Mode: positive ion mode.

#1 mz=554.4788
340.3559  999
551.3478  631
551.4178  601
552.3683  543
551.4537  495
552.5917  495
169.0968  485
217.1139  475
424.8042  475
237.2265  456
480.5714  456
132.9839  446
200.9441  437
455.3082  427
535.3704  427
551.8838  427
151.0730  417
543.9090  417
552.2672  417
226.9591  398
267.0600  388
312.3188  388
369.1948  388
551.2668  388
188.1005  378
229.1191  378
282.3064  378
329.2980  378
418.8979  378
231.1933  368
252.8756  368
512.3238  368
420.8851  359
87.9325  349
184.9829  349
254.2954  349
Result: Tentative composition C33H64NO5+. RT 588 s.

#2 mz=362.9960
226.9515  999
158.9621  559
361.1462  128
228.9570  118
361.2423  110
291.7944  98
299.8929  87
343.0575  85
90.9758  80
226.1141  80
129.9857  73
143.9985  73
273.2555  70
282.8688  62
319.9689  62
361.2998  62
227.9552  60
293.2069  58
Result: Reads as inorganic or metal-containing ion. Confidence 0.80. RT 660 s.

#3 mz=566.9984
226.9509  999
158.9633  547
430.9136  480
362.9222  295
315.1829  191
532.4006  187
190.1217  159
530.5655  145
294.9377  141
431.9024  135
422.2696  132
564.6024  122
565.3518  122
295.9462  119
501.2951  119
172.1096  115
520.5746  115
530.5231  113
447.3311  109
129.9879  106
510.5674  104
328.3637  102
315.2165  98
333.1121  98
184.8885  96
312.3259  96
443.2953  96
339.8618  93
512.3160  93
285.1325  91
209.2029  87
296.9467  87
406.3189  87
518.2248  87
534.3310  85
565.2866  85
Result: Reads as inorganic or metal-containing ion. This scan alone may not settle the call. Confidence 0.74. RT 686 s.

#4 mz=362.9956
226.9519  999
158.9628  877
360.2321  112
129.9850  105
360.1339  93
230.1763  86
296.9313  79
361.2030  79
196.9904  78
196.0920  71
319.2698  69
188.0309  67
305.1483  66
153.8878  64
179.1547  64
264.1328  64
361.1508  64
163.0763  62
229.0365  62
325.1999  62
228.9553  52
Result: Reads as inorganic or metal-containing ion. Confidence 0.80. RT 693 s.

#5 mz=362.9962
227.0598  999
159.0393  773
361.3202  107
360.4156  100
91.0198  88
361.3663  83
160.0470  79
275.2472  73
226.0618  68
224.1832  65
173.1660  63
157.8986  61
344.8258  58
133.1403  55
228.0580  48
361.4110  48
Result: Reads as inorganic or metal-containing ion. This scan alone may not settle the call. Confidence 0.70. RT 722 s.

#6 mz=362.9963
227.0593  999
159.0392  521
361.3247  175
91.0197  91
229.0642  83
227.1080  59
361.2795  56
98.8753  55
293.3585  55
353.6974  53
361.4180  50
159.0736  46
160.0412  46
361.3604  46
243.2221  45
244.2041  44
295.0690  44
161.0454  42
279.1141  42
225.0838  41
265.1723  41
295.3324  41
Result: Reads as inorganic or metal-containing ion. This scan alone may not settle the call. Confidence 0.62. RT 724 s.

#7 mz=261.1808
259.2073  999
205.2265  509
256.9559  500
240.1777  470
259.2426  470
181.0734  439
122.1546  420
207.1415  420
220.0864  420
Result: Tentative composition C12H25N2O4+. RT 728 s.

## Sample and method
Organism: Cyanobacteria
Instrument: maXis
Preparation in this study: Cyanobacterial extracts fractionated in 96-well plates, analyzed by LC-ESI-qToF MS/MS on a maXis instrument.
Sample: method: LC-ESI-qToF MS/MS, maXis
Project: Cyanobacteria
Repository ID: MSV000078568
